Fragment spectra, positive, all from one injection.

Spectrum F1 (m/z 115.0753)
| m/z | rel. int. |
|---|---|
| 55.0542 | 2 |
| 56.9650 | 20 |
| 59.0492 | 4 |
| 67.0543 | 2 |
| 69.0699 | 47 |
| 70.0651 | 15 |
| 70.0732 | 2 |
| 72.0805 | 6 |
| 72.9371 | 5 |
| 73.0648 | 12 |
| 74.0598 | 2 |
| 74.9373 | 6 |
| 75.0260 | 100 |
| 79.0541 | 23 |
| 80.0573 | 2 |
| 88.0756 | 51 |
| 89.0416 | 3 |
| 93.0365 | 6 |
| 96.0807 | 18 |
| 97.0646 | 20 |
Neutral losses: H2O to 97.0646, 2 H2O to 79.0541, C2H2O to 73.0648, CH2O2 to 69.0699. By mass alone: 73.0648 C4H9O+, 70.0651 C4H8N+, 69.0699 C5H9+. Possible markers: 70.0651 (proline immonium). Formula: undetermined. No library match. Retention 7.7 min.

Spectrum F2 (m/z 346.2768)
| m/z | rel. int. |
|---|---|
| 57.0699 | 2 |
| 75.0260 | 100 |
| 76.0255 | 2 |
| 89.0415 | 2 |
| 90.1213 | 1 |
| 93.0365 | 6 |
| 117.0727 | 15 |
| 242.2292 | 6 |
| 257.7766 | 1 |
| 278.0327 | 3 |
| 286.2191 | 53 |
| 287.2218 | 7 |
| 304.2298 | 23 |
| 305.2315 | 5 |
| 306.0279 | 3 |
Neutral losses: C3H6 to 304.2298. Candidate ion formulas, none certain: C19H40NO2S+ 0.26. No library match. Retention 7.7 min.

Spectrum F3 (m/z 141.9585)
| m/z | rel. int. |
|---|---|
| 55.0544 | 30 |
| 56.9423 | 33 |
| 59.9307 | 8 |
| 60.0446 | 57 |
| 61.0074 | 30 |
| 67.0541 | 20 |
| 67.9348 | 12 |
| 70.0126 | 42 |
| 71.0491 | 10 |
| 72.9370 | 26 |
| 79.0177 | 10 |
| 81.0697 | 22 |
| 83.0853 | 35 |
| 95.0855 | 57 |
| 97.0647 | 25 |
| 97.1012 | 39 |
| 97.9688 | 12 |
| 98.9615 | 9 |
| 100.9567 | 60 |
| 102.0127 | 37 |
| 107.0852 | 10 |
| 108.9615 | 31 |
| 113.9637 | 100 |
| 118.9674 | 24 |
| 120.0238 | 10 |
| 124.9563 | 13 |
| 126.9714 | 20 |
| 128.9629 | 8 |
Probably not a sample metabolite as such: iron adduct ion, FeC3H4NO2+. Confidence 0.97. Retention 7.7 min.

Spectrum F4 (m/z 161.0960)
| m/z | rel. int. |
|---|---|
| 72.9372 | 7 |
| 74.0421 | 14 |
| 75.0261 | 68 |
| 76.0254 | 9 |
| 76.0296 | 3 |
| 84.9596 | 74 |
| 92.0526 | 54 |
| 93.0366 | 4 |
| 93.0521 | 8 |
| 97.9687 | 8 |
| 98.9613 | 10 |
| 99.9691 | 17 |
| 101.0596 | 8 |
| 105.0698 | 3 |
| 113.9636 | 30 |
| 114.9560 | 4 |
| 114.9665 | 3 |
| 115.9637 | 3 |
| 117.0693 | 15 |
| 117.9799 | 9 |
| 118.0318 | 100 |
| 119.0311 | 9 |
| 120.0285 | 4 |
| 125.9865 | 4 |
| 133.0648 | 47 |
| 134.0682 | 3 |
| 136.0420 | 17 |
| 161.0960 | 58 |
Ion formula probably C11H13O+. May be an in-source fragment. Much of the strong signal is not assigned to this ion. Retention 7.7 min.

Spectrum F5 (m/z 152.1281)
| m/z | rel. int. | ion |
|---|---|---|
| 59.0494 | 5 | C3H7O+ (C3H11NO2 lost) |
| 65.0386 | 3 |  |
| 67.0544 | 1 |  |
| 70.9417 | 4 |  |
| 73.0647 | 100 | C4H9O+ (C2H9NO2 lost) |
| 74.0680 | 4 |  |
| 79.0542 | 1 |  |
| 81.0697 | 4 | C6H9+ (H9NO3 lost) |
| 89.0596 | 54 | C4H9O2+ (C2H9NO lost) |
| 90.0628 | 2 |  |
| 91.0540 | 3 |  |
| 93.0335 | 4 |  |
| 93.0698 | 6 |  |
| 95.0491 | 4 |  |
| 95.0855 | 2 |  |
| 97.0649 | 2 |  |
| 105.0695 | 1 |  |
| 107.0852 | 7 |  |
| 109.0650 | 3 |  |
| 109.1013 | 3 |  |
| 111.0439 | 4 |  |
| 111.0803 | 2 |  |
| 111.9682 | 10 |  |
| 117.0909 | 18 | C6H13O2+ (H2O + NH3 lost) |
| 125.0595 | 8 |  |
| 135.0804 | 2 |  |
| 135.1014 | 39 | C6H15O3+ (NH3 lost) |
| 136.1051 | 3 |  |
Tentatively 2-(2-Ethoxyethoxy)ethanol, CCOCCOCCO (C6H14O3, [M+NH4]+). Likely class: Organooxygen compounds. Confidence 0.54. Retention 7.7 min.
Chance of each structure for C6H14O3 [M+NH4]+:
- 2-(2-Ethoxyethoxy)ethanol, CCOCCOCCO 54%
- none of these 46%

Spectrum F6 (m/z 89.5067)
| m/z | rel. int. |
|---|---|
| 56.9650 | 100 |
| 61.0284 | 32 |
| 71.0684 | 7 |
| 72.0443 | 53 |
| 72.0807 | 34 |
Formula: undetermined. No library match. Retention 7.7 min.

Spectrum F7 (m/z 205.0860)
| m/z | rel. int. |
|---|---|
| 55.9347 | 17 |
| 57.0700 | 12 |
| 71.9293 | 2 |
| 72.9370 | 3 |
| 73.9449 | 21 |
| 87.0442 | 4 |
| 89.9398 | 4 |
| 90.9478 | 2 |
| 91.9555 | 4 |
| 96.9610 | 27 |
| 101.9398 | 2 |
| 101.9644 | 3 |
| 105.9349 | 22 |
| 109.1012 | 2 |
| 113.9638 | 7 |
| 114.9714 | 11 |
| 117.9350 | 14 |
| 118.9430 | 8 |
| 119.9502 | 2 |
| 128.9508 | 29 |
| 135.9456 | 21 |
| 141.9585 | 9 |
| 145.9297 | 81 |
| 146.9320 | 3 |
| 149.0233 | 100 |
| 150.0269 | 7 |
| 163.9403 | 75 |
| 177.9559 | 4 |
Tentatively Monobutyl phthalate, CCCCOC(=O)c1ccccc1C(=O)O (C12H14O4, [M+H-H2O]+). Much of the strong signal is not assigned to this ion. Retention 7.7 min.

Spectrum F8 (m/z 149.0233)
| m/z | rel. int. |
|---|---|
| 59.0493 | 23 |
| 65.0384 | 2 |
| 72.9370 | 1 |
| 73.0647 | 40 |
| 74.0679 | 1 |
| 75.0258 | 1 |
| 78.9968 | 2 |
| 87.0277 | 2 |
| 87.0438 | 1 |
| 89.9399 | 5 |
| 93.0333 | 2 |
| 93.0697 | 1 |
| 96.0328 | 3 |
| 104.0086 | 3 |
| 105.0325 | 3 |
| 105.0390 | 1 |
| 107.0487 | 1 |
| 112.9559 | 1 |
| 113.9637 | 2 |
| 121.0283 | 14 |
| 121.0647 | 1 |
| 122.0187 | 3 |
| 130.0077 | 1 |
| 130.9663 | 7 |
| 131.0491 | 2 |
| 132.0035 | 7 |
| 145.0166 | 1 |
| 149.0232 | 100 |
Ion formula probably C8H5O3+. May be an in-source fragment. Retention 7.7 min.

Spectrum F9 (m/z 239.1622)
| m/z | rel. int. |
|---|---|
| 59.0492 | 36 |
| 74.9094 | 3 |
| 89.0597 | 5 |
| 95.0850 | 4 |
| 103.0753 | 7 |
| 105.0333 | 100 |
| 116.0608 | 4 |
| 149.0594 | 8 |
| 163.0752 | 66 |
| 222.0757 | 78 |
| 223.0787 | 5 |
Ion formula probably C12H24NaO3+. The call may need more than this one scan. Retention 7.7 min.

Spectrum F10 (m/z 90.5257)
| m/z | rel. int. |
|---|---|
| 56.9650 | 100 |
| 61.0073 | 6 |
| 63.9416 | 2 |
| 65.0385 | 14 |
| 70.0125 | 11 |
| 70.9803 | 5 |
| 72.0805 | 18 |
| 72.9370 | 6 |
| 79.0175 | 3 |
Formula: undetermined. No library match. Retention 7.8 min.

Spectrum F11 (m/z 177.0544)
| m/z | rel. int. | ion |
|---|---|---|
| 55.9347 | 7 |  |
| 59.0491 | 2 |  |
| 70.9579 | 4 |  |
| 72.9371 | 3 |  |
| 75.0261 | 7 |  |
| 78.9968 | 2 |  |
| 88.9680 | 2 |  |
| 89.9398 | 5 |  |
| 92.0524 | 2 |  |
| 96.9609 | 30 |  |
| 100.9557 | 1 |  |
| 106.9917 | 2 |  |
| 107.9502 | 6 |  |
| 113.9635 | 6 |  |
| 114.9714 | 10 |  |
| 117.9347 | 15 |  |
| 118.0318 | 9 |  |
| 124.9671 | 2 |  |
| 128.9507 | 28 |  |
| 131.0856 | 2 |  |
| 135.9453 | 11 |  |
| 136.0425 | 1 |  |
| 149.0232 | 100 | C8H5O3+ (C2H4 lost) |
| 150.0266 | 7 |  |
| 158.0027 | 2 |  |
| 158.9610 | 5 |  |
| 159.0799 | 2 |  |
| 159.9456 | 2 |  |
Tentatively Monoethyl phthalate, CCOC(=O)c1ccccc1C(=O)O (C10H10O4, [M+H-H2O]+). Confidence 0.52. Retention 7.8 min.
Chance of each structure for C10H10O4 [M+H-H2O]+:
- Monoethyl phthalate, CCOC(=O)c1ccccc1C(=O)O 52%
- none of these 48%

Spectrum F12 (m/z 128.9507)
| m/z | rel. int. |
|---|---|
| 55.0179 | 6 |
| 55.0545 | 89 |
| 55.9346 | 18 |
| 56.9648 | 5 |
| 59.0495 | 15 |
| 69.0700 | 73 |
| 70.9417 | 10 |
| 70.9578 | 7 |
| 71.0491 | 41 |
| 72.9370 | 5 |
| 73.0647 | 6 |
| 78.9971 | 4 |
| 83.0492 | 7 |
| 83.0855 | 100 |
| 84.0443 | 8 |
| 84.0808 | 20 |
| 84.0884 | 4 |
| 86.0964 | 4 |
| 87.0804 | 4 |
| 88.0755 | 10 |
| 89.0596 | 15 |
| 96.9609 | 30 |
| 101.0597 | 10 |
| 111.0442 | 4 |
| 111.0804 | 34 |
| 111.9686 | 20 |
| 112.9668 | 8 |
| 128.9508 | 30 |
Formula: undetermined. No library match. Retention 7.8 min.

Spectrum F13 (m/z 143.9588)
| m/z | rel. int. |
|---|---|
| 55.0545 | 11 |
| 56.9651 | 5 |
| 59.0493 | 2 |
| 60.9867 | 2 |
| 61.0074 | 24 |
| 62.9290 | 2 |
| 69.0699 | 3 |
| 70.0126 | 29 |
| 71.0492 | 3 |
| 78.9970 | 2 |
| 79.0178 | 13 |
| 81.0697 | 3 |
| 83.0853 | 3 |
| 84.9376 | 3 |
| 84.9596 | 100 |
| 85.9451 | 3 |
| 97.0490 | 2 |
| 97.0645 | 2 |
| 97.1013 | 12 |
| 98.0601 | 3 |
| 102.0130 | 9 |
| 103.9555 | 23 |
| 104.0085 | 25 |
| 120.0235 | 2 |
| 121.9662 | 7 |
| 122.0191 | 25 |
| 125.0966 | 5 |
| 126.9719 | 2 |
Formula: undetermined. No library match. Retention 7.8 min.

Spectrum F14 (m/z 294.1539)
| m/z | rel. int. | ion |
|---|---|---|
| 88.0756 | 8 |  |
| 115.0387 | 29 | C5H7O3+ (C7H17NO4 lost) |
| 127.1386 | 2 |  |
| 129.0178 | 21 | C5H5O4+ (C7H19NO3 lost) |
| 151.9335 | 2 |  |
| 153.9596 | 2 |  |
| 157.0119 | 2 |  |
| 157.0493 | 100 | C7H9O4+ (C5H15NO3 lost) |
| 171.1379 | 4 |  |
| 190.9750 | 2 |  |
[M+NH4]+ of C12H20O7, probably Triethyl citrate, CCOC(=O)CC(O)(CC(=O)OCC)C(=O)OCC. Likely class: Carboxylic acids and derivatives. Confidence 0.86. Retention 7.8 min.
Chance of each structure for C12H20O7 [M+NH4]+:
- Triethyl citrate, CCOC(=O)CC(O)(CC(=O)OCC)C(=O)OCC 86%
- none of these 14%

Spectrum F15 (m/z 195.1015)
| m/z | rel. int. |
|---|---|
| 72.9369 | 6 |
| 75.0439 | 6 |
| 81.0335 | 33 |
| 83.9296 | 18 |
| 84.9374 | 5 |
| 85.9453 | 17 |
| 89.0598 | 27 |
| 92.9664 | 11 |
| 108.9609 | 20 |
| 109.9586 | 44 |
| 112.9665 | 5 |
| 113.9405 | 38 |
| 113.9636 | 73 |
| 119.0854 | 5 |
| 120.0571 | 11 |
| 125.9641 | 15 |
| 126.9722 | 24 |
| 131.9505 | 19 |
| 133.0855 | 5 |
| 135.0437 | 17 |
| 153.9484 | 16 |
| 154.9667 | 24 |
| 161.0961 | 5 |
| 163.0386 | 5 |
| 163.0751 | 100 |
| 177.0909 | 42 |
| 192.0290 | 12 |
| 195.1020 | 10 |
C11H15O3+; most likely C11H14O3 as [M+H]+. No structure assigned. Much of the strong signal is not assigned to this ion. Retention 7.8 min.

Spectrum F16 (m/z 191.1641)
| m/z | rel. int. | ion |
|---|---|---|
| 54.0771 | 1 |  |
| 57.0702 | 20 | C4H9+ (C6H14O3 lost) |
| 59.0493 | 100 | C3H7O+ (C7H16O2 lost) |
| 67.0545 | 1 |  |
| 73.0646 | 3 |  |
| 84.9376 | 2 |  |
| 95.0853 | 2 |  |
| 101.0596 | 3 |  |
| 105.9627 | 64 |  |
| 106.9596 | 2 |  |
| 108.9044 | 8 |  |
| 108.9613 | 2 |  |
| 110.0084 | 3 |  |
| 125.9640 | 10 |  |
| 126.9724 | 2 |  |
| 131.9509 | 3 |  |
| 137.9642 | 3 |  |
| 145.1010 | 2 |  |
| 149.0234 | 12 |  |
| 149.9304 | 3 |  |
| 149.9518 | 24 |  |
| 150.0266 | 2 |  |
| 154.9663 | 4 |  |
| 159.0603 | 2 |  |
| 160.0140 | 2 |  |
| 166.1365 | 2 |  |
| 174.0549 | 3 |  |
C10H23O3+; most likely C10H22O3 as [M+H]+. No structure assigned. Likely class: Organooxygen compounds. Confidence 0.81. Retention 7.8 min.
Chance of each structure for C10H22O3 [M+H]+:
- 1-(1-butoxypropan-2-yloxy)propan-2-ol, CCCCOCC(C)OCC(C)O 18%
- 2-(2-butoxypropoxy)propan-1-ol, CCCCOC(C)COC(C)CO 5%
- none of these 77%

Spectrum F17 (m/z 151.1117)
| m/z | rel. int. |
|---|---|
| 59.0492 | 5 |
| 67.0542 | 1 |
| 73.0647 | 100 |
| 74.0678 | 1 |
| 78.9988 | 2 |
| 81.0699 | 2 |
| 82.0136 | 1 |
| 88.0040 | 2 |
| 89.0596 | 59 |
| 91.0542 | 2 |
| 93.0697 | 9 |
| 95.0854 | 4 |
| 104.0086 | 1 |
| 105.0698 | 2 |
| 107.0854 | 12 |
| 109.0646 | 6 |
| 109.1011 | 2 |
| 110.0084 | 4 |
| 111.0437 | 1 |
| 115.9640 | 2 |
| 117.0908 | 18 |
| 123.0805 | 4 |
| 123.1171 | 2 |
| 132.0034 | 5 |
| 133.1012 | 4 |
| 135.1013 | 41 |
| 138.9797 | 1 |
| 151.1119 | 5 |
The ion is C10H15O+. Much of the strong signal is not assigned to this ion. Retention 7.8 min.

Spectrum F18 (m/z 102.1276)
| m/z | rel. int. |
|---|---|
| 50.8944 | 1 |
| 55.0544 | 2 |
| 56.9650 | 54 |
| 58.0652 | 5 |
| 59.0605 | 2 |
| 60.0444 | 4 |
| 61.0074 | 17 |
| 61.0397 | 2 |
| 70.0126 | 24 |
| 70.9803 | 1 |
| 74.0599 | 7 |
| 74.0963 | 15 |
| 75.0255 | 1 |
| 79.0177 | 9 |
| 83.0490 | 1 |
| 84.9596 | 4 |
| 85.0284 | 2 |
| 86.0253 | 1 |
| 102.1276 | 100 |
The ion is C6H16N+. Retention 7.9 min.

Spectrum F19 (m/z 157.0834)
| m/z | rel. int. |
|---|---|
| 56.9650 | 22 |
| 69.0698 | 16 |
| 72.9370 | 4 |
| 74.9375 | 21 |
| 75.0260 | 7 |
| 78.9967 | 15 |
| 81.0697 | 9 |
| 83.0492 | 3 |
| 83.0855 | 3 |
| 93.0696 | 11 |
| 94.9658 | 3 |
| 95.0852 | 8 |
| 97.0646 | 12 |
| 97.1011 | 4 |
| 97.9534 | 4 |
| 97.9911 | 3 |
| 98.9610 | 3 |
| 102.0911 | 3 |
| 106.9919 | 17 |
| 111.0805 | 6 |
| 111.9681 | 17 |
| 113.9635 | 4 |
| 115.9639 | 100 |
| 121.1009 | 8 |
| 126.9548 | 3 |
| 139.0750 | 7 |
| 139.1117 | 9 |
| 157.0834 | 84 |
The ion is C6H14NaO3+. This ion alone may not settle the call. Much of the strong signal is not assigned to this ion. Retention 7.9 min.

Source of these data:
The study covers: Aspergillaceae sp., Meruliaceae sp.
MS platform: Q Exactive Plus
Material: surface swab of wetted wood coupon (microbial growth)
Extract: ethanol swab extract
Method: reverse phase LC-MS/MS, Q Exactive Plus
Data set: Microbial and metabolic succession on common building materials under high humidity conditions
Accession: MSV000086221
